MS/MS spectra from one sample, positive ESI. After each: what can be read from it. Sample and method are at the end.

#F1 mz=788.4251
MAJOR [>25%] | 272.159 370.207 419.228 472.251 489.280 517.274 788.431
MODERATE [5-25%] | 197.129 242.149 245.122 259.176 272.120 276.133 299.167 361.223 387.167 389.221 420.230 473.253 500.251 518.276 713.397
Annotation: Tentative composition C37H58N9O10+. Confidence 0.53. Retention 3.9 min.
Assigned peaks: 197.129 C10H17N2O2+; 276.133 C10H14N9O+; 788.431 C37H58N9O10+ (precursor)

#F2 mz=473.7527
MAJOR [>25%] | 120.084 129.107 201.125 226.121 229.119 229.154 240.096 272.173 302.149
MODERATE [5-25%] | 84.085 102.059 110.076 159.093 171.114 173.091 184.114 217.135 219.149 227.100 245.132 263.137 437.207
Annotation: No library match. Formula: undetermined. By mass alone: 159.093 C10H11N2+. Retention 4.0 min.

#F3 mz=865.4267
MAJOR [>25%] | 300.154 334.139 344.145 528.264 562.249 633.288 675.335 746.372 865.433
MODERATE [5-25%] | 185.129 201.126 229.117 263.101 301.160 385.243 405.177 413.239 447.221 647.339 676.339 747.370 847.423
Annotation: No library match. Formula: undetermined. Precursor loses H2O to 847.423. Retention 4.0 min.

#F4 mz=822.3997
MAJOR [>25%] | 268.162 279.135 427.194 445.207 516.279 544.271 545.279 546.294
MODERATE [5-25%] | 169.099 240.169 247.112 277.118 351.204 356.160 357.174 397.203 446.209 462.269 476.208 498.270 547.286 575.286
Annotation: Likely formula C41H55N7O11 ([M+H]+, ion C41H56N7O11+). Confidence 0.83. Retention 3.9 min.
Assigned peaks: 268.162 C8H22N5O5+; 279.135 C14H19N2O4+; 476.208 C28H30NO6+; 516.279 C21H38N7O8+

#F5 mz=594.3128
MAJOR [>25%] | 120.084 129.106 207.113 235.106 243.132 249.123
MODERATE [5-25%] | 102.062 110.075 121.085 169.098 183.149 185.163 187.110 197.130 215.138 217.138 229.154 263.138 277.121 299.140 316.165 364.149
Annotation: Likely formula C28H43N5O9 ([M+H]+, ion C28H44N5O9+). Confidence 0.90. Retention 4.0 min.
Assigned peaks: 169.098 C8H13N2O2+; 187.110 C11H13N3+•; 243.132 C6H19N4O6+; 277.121 C17H15N3O+•; 299.140 C17H19N2O3+; 316.165 C14H24N2O6+•

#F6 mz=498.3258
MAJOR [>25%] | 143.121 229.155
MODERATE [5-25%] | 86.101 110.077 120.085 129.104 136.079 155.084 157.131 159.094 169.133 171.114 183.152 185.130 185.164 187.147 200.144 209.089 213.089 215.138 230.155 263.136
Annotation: Tentative composition C24H44N5O6+. Confidence 0.60. Retention 3.8 min.
Assigned peaks: 129.104 C6H13N2O+; 169.133 C9H17N2O+; 171.114 C8H15N2O2+; 185.130 C9H17N2O2+; 200.144 C14H18N+; 209.089 C5H13N4O5+; 213.089 C9H13N2O4+; 229.155 C11H21N2O3+; 230.155 C15H20NO+; 263.136 C9H19N4O5+
Structure candidates for C24H43N5O6 [M+H]+, most likely first: CC(C)CC(NC(=O)C1CCCN1C(=O)C(NC(=O)C(NC(=O)C(C)N)C(C)C)C(C)C)C(=O)O, p=0.05; CCC(C)C(NC(=O)C(NC(=O)C(NC(=O)C(C)N)C(C)C)C(C)C)C(=O)N1CCCC1C(=O)O (in silico), p=0.05; other, p=0.90

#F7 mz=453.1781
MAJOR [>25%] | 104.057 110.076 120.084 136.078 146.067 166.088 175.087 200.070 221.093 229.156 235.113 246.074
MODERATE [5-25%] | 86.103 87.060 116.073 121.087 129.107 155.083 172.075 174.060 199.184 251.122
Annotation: Likely formula C20H28N4O6S ([M+H]+, ion C20H29N4O6S+). Confidence 0.90. Retention 3.9 min.
Assigned peaks: 155.083 C7H11N2O2+; 172.075 C11H10NO+; 174.060 C7H12NO2S+; 175.087 C10H11N2O+; 200.070 C4H14N3O4S+; 221.093 C11H13N2O3+; 229.156 C11H21N2O3+; 246.074 C8H12N3O6+; 251.122 C13H19N2OS+
Structure candidates for C20H28N4O6S [M+H]+, most likely first: CSCCC(NC(C)=O)C(=O)NC(CC(N)=O)C(=O)NC(Cc1ccccc1)C(=O)O (in silico), p=0.23; other, p=0.77

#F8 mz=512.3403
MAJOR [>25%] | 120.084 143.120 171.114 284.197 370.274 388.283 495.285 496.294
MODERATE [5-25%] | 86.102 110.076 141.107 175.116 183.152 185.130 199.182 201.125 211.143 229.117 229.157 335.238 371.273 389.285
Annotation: Tentative composition C25H46N5O6+. A better scan would help confirm this. Retention 3.8 min.

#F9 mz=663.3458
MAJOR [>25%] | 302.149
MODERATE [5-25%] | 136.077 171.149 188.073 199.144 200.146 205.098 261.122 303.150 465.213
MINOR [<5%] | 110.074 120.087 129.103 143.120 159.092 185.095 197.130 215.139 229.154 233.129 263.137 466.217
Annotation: [M+H]+ of C35H46N6O7; probably Tynorphin, CC(C)C(N)C(=O)NC(C(=O)NC(Cc1ccc(O)cc1)C(=O)N1CCCC1C(=O)NC(Cc1c[nH]c2ccccc12)C(=O)O)C(C)C or a near isomer. Confidence 0.73. Retention 4.1 min.
Assigned peaks: 136.077 C8H10NO+; 171.149 C9H19N2O+; 197.130 C10H17N2O2+; 199.144 C10H19N2O2+; 205.098 C11H13N2O2+; 233.129 C13H17N2O2+
Structure candidates for C35H46N6O7 [M+H]+, most likely first: Tynorphin, CC(C)C(N)C(=O)NC(C(=O)NC(Cc1ccc(O)cc1)C(=O)N1CCCC1C(=O)NC(Cc1c[nH]c2ccccc12)C(=O)O)C(C)C, p=0.73; other, p=0.27

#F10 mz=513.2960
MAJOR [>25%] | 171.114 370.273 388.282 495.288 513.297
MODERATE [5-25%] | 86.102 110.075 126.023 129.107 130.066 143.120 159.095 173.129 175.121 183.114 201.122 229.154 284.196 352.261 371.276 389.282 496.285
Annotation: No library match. Formula: undetermined. By mass alone: 173.129 C8H17N2O2+, 171.114 C8H15N2O2+, 130.066 C9H8N+. Retention 3.8 min.

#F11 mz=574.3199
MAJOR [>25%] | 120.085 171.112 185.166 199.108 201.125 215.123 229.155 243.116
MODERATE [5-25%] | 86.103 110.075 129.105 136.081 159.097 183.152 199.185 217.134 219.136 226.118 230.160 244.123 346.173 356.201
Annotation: Tentative composition C29H44N5O7+. Retention 4.0 min.

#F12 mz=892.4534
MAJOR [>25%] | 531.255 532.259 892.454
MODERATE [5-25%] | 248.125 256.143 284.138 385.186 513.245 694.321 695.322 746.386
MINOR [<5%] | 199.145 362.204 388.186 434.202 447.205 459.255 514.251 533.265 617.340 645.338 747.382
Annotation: [M+H]+ of C44H61N9O11; probably CC(C)C(N)C(=O)NC(C(=O)NC(Cc1ccc(O)cc1)C(=O)N1CCCC1C(=O)NC(Cc1c[nH]c2ccccc12)C(=O)NC(C(=O)NC(CCC(N)=O)C(=O)O)C(C)O)C(C)C or a near isomer. Confidence 0.76. Retention 3.8 min.
Assigned peaks: 284.138 C12H14N9+; 746.386 C34H52N9O10+; 892.454 C44H62N9O11+ (precursor)
Structure candidates for C44H61N9O11 [M+H]+, most likely first: CC(C)C(N)C(=O)NC(C(=O)NC(Cc1ccc(O)cc1)C(=O)N1CCCC1C(=O)NC(Cc1c[nH]c2ccccc12)C(=O)NC(C(=O)NC(CCC(N)=O)C(=O)O)C(C)O)C(C)C, p=0.76; other, p=0.24

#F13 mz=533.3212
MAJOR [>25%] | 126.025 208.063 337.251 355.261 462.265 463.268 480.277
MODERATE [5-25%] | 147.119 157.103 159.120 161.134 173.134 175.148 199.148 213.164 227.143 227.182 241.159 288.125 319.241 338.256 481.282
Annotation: Tentatively taurohyocholic acid, CC(CCC(=O)NCCS(=O)(=O)O)C1CCC2C3C(O)C(O)C4CC(O)CCC4(C)C3CCC12C (C26H45NO7S, [M+NH4]+). Confidence 0.66. Retention 4.1 min.
Assigned peaks: 126.025 C5H6N2S+•; 173.134 C13H17+; 175.148 C13H19+; 199.148 C15H19+; 208.063 C13H8N2O+•; 213.164 C16H21+; 227.143 C16H19O+; 241.159 C17H21O+; 288.125 C16H18NO4+; 319.241 C19H31N2O2+; 337.251 C19H33N2O3+; 355.261 C19H35N2O4+
Structure candidates for C26H45NO7S [M+NH4]+, most likely first: taurohyocholic acid, CC(CCC(=O)NCCS(=O)(=O)O)C1CCC2C3C(O)C(O)C4CC(O)CCC4(C)C3CCC12C, p=0.66; CC(CCC(=O)NCCS(=O)(=O)O)C1CCC2C3(O)CCC4CC(O)CCC4(C)C3CC(O)C12C, p=0.05; other, p=0.29

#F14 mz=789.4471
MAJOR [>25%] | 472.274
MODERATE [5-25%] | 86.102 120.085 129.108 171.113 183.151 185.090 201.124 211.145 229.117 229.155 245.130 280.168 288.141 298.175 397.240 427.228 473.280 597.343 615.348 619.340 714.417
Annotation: Likely formula C38H60N8O10 ([M+H]+, ion C38H61N8O10+). A better scan would help confirm this. Confidence 0.86. Retention 4.1 min.
Assigned peaks: 171.113 C8H15N2O2+; 201.124 C9H17N2O3+; 211.145 C11H19N2O2+; 229.155 C11H21N2O3+; 245.130 C14H17N2O2+; 472.274 C16H38N7O9+

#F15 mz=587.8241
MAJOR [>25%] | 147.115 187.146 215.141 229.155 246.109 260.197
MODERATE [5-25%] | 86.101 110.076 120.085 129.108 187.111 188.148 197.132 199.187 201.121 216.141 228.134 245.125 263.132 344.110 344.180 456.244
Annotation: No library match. Formula: undetermined. Retention 3.9 min.

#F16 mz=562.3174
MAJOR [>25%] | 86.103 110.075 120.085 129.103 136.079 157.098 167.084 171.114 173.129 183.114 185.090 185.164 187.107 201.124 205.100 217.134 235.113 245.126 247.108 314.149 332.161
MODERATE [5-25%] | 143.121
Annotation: Tentative composition C28H44N5O7+. A better scan would help confirm this. Confidence 0.64. Retention 3.9 min.
Assigned peaks: 129.103 C6H13N2O+; 157.098 C7H13N2O2+; 171.114 C8H15N2O2+; 173.129 C8H17N2O2+; 183.114 C9H15N2O2+; 185.090 C6H11N5O2+•; 201.124 C9H17N2O3+; 217.134 C13H17N2O+; 235.113 C17H15O+; 245.126 C9H17N4O4+; 247.108 C13H15N2O3+; 314.149 C14H22N2O6+•; 332.161 C17H22N3O4+

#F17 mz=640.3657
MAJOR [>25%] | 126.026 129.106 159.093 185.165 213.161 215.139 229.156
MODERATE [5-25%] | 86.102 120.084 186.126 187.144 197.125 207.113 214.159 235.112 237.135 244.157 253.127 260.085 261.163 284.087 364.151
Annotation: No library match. Formula: undetermined. Retention 4.1 min.

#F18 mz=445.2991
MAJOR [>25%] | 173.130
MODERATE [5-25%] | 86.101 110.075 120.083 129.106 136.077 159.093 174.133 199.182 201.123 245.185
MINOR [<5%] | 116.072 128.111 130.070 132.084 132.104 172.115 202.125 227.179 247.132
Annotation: Tentative composition C21H41N4O6+. The call may need more than this one scan. Confidence 0.55. Retention 4.0 min.
Assigned peaks: 136.077 C8H10NO+; 159.093 C10H11N2+; 173.130 C8H17N2O2+; 199.182 C11H23N2O+; 201.123 C9H17N2O3+

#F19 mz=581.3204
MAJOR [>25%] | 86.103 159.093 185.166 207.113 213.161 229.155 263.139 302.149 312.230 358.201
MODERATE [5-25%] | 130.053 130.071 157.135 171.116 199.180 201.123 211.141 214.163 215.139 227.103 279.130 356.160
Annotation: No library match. Formula: undetermined. By mass alone: 159.093 C10H11N2+, 157.135 C8H17N2O+. Retention 3.9 min.

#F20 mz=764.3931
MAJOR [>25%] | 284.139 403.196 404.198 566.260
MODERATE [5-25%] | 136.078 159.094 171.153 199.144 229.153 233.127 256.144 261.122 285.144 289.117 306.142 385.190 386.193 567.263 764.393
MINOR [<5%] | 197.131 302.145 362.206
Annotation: [M+H]+ of C39H53N7O9; probably CC(C)C(N)C(=O)NC(C(=O)NC(Cc1ccc(O)cc1)C(=O)N1CCCC1C(=O)NC(Cc1c[nH]c2ccccc12)C(=O)NC(C(=O)O)C(C)O)C(C)C or a near isomer. Confidence 0.73. Retention 3.9 min.
Assigned peaks: 302.145 C10H24NO9+; 306.142 C10H20N5O6+; 385.190 C20H25N4O4+; 566.260 C24H36N7O9+; 764.393 C39H54N7O9+ (precursor)
Structure candidates for C39H53N7O9 [M+H]+, most likely first: CC(C)C(N)C(=O)NC(C(=O)NC(Cc1ccc(O)cc1)C(=O)N1CCCC1C(=O)NC(Cc1c[nH]c2ccccc12)C(=O)NC(C(=O)O)C(C)O)C(C)C, p=0.73; other, p=0.27

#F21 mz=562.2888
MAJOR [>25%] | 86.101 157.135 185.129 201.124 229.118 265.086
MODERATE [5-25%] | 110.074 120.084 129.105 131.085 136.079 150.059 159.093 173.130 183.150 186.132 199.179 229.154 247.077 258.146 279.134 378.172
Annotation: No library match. Formula: undetermined. By mass alone: 159.093 C10H11N2+, 157.135 C8H17N2O+. Retention 3.7 min.

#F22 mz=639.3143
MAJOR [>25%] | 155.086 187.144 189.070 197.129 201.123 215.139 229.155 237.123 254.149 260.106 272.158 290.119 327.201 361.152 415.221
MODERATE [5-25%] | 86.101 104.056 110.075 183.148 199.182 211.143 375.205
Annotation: Likely formula C29H46N6O8S ([M+H]+, ion C29H47N6O8S+). Class: Carboxylic acids and derivatives. Confidence 0.83. Retention 3.8 min.
Assigned peaks: 155.086 C12H11+; 187.144 C9H19N2O2+; 197.129 C10H17N2O2+; 199.182 C11H23N2O+; 211.143 C9H17N5O+•; 215.139 C10H19N2O3+; 272.158 C7H22N5O6+

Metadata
Organism: Mus musculus
Instrument: maXis 4G
Extract: methanol-water (7:3)
Material: duodenum
Treatment: taurocholic acid gavage
Dataset: Bile acids gavage experiment
Accession: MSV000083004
